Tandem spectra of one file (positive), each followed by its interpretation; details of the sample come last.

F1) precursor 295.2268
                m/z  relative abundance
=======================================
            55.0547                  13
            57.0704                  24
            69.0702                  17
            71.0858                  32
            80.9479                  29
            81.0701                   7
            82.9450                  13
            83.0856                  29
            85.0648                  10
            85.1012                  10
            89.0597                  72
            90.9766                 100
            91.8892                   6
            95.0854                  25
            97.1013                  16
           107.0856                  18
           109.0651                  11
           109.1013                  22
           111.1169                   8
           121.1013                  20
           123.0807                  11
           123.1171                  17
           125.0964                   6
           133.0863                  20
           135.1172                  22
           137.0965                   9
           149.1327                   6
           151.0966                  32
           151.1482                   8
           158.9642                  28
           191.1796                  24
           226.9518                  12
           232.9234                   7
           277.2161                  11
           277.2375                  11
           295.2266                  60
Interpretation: The ion is C18H31O3+. Confidence 0.99. Elutes at 5.1 min.
Fragment ions: 55.0547 C4H7+; 57.0704 C4H9+; 69.0702 C5H9+; 71.0858 C5H11+; 81.0701 C6H9+; 83.0856 C6H11+; 85.0648 C5H9O+; 85.1012 C6H13+; 95.0854 C7H11+; 97.1013 C7H13+; 107.0856 C8H11+; 109.0651 C7H9O+; 109.1013 C8H13+; 111.1169 C8H15+; 121.1013 C9H13+; 123.0807 C8H11O+; 123.1171 C9H15+; 125.0964 C8H13O+; 135.1172 C10H15+; 137.0965 C9H13O+; 149.1327 C11H17+; 151.1482 C11H19+; 191.1796 C14H23+; 277.2161 C18H29O2+; 295.2266 C18H31O3+ precursor

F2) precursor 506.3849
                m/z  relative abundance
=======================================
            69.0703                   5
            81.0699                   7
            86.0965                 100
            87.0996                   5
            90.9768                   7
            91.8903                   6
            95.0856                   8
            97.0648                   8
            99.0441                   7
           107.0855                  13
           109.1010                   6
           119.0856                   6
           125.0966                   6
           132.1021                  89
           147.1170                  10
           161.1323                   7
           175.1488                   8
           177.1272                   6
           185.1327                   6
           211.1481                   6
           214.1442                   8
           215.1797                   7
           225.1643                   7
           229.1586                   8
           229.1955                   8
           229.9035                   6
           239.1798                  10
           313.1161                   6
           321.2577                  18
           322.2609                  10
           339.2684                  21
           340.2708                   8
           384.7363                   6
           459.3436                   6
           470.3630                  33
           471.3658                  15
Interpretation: [M+H]+ of C30H51NO5; a weak lead is leucinodeoxycholic acid, CC(C)CC(NC(=O)CCC(C)C1CCC2C3CCC4CC(O)CCC4(C)C3CC(O)C12C)C(=O)O or something close to it. Likely class: Steroids and steroid derivatives. Confidence 0.70. Elutes at 5.1 min.
Fragment ions: 69.0703 C5H9+; 81.0699 C6H9+; 86.0965 C5H12N+; 95.0856 C7H11+; 97.0648 C6H9O+; 99.0441 C5H7O2+; 107.0855 C8H11+; 109.1010 C8H13+; 119.0856 C9H11+; 125.0966 C8H13O+; 132.1021 C6H14NO2+; 147.1170 C11H15+; 161.1323 C12H17+; 175.1488 C13H19+; 177.1272 C12H17O+; 185.1327 C14H17+; 211.1481 C16H19+; 214.1442 C11H20NO3+; 215.1797 C16H23+; 225.1643 C17H21+; 229.1586 C16H21O+; 229.1955 C17H25+; 239.1798 C18H23+; 470.3630 C30H48NO3+
Possible structures for C30H51NO5 [M+H]+ (probability): leucinodeoxycholic acid, CC(C)CC(NC(=O)CCC(C)C1CCC2C3CCC4CC(O)CCC4(C)C3CC(O)C12C)C(=O)O (70%); Ile-DCA, CCC(C)C(NC(=O)CCC(C)C1CCC2C3CCC4CC(O)CCC4(C)C3CC(O)C12C)C(=O)O (3%); not listed (27%)

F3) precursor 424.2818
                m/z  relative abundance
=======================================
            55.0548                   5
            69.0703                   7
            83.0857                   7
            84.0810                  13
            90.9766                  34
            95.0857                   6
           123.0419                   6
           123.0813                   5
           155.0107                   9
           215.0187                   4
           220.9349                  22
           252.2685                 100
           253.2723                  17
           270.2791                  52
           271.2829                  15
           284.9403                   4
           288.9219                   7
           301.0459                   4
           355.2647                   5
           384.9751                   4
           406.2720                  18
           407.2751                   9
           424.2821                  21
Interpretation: Tentative composition C20H43NO6P+. Likely class: Glycerophospholipids. Confidence 0.69. Elutes at 5.1 min.
Fragment ions: 55.0548 C4H7+; 69.0703 C5H9+; 83.0857 C6H11+; 84.0810 C5H10N+; 95.0857 C7H11+; 123.0813 C8H11O+; 155.0107 C3H8O5P+; 252.2685 C17H34N+; 270.2791 C17H36NO+; 406.2720 C20H41NO5P+; 424.2821 C20H43NO6P+ precursor

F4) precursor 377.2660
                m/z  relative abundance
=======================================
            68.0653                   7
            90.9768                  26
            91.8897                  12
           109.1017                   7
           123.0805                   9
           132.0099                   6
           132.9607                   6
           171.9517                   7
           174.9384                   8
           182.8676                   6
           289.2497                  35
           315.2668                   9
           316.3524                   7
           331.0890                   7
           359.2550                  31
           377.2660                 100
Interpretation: Ion C21H38NaO4+, likely [M+Na]+ of C21H38O4; structure open. Elutes at 5.5 min.

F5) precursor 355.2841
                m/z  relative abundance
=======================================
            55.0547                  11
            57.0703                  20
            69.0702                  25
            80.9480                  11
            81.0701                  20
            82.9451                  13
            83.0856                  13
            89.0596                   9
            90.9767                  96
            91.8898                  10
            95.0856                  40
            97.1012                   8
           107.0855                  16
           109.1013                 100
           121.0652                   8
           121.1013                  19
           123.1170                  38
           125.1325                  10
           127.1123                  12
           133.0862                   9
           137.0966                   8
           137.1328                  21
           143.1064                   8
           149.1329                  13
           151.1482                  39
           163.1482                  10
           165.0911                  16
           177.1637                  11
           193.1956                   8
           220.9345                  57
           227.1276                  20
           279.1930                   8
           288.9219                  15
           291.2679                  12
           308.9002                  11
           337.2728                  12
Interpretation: Ion C21H39O4+, likely [M+H]+ of C21H38O4; structure open. Confidence 0.90. Elutes at 5.5 min.
Fragment ions: 55.0547 C4H7+; 57.0703 C4H9+; 69.0702 C5H9+; 81.0701 C6H9+; 83.0856 C6H11+; 95.0856 C7H11+; 97.1012 C7H13+; 107.0855 C8H11+; 109.1013 C8H13+; 121.0652 C8H9O+; 121.1013 C9H13+; 123.1170 C9H15+; 125.1325 C9H17+; 127.1123 C8H15O+; 137.0966 C9H13O+; 137.1328 C10H17+; 143.1064 C8H15O2+; 149.1329 C11H17+; 151.1482 C11H19+; 163.1482 C12H19+; 165.0911 C10H13O2+; 177.1637 C13H21+; 193.1956 C14H25+; 227.1276 C12H19O4+; 291.2679 C20H35O+; 337.2728 C21H37O3+

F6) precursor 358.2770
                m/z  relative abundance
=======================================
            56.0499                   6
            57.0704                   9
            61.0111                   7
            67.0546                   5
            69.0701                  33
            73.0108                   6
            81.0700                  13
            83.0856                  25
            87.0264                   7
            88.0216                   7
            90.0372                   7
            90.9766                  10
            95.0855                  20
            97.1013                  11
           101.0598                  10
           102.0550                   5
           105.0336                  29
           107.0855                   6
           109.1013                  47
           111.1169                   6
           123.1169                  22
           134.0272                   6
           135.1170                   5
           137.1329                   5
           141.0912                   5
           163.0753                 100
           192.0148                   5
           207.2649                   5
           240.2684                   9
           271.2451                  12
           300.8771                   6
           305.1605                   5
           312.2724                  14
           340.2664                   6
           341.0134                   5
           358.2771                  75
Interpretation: Tentative composition C20H40NO2S+. Confidence 0.70. Elutes at 5.7 min.
Fragment ions: 56.0499 C3H6N+; 57.0704 C4H9+; 61.0111 C2H5S+; 67.0546 C5H7+; 69.0701 C5H9+; 73.0108 C3H5S+; 81.0700 C6H9+; 83.0856 C6H11+; 87.0264 C4H7S+; 88.0216 C3H6NS+; 90.0372 C3H8NS+; 95.0855 C7H11+; 97.1013 C7H13+; 101.0598 C5H9O2+; 102.0550 C4H8NO2+; 105.0336 C7H5O+; 107.0855 C8H11+; 109.1013 C8H13+; 111.1169 C8H15+; 123.1169 C9H15+; 134.0272 C4H8NO2S+; 135.1170 C10H15+; 137.1329 C10H17+; 141.0912 C8H13O2+; 240.2684 C16H34N+; 271.2451 C17H35S+; 312.2724 C19H38NS+; 340.2664 C20H38NOS+; 358.2771 C20H40NO2S+ precursor

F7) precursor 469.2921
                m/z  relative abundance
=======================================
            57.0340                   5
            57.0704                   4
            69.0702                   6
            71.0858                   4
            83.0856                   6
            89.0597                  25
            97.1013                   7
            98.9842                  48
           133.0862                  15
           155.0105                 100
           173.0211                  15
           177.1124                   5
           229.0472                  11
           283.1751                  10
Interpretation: A weak lead: LPG O-16:1, C22H45O8P, [M+H]+. Confidence 0.58. Elutes at 6.0 min.
Fragment ions: 57.0340 C3H5O+; 57.0704 C4H9+; 69.0702 C5H9+; 71.0858 C5H11+; 83.0856 C6H11+; 89.0597 C4H9O2+; 97.1013 C7H13+; 98.9842 H4O4P+; 133.0862 C6H13O3+; 155.0105 C3H8O5P+; 173.0211 C3H10O6P+; 177.1124 C8H17O4+; 229.0472 C6H14O7P+

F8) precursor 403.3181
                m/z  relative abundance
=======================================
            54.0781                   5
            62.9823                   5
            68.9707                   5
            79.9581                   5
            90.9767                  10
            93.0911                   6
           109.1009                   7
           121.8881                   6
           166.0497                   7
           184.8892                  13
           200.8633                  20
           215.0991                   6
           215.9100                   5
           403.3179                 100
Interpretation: The ion is C24H44NaO3+. Another ion of the same compound would help confirm this. Elutes at 6.7 min.

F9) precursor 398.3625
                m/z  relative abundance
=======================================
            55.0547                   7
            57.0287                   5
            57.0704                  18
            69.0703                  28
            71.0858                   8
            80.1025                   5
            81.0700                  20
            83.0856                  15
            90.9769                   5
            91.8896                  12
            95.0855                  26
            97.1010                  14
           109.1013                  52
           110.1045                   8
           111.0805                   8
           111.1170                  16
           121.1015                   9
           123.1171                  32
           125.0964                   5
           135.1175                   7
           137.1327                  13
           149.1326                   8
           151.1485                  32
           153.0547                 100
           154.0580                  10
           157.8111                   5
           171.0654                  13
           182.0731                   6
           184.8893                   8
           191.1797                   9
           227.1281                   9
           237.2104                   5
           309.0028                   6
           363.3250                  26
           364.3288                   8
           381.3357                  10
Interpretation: Ion C24H48NO3+, likely [M+NH4]+ of C24H44O3; structure open. Confidence 0.91. Elutes at 6.7 min.
Fragment ions: 55.0547 C4H7+; 57.0704 C4H9+; 69.0703 C5H9+; 71.0858 C5H11+; 81.0700 C6H9+; 83.0856 C6H11+; 95.0855 C7H11+; 97.1010 C7H13+; 109.1013 C8H13+; 111.0805 C7H11O+; 111.1170 C8H15+; 121.1015 C9H13+; 123.1171 C9H15+; 125.0964 C8H13O+; 135.1175 C10H15+; 137.1327 C10H17+; 149.1326 C11H17+; 151.1485 C11H19+; 191.1797 C14H23+; 363.3250 C24H43O2+; 381.3357 C24H45O3+

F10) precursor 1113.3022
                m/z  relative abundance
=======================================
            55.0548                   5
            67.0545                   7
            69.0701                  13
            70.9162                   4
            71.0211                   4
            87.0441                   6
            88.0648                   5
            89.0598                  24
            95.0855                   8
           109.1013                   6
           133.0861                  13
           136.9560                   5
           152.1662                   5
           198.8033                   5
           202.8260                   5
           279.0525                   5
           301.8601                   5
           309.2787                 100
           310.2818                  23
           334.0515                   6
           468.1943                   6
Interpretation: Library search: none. No confident formula. By mass alone: 133.0861 C6H13O3+, 109.1013 C8H13+, 95.0855 C7H11+, 89.0598 C4H9O2+, 87.0441 C4H7O2+, 69.0701 C5H9+, 67.0545 C5H7+, 55.0548 C4H7+. Possible markers: 89.0598 (polyethylene glycol unit). Elutes at 8.1 min.

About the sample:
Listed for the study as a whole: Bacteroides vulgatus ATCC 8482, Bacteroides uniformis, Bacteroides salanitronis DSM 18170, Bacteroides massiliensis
Instrument: Q Exactive
Preparation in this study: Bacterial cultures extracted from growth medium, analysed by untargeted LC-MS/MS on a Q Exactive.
Sample: strain: Fusobacterium mortiferum; time: 72 h; treatment: bile acids added; material: bacterial culture
Project: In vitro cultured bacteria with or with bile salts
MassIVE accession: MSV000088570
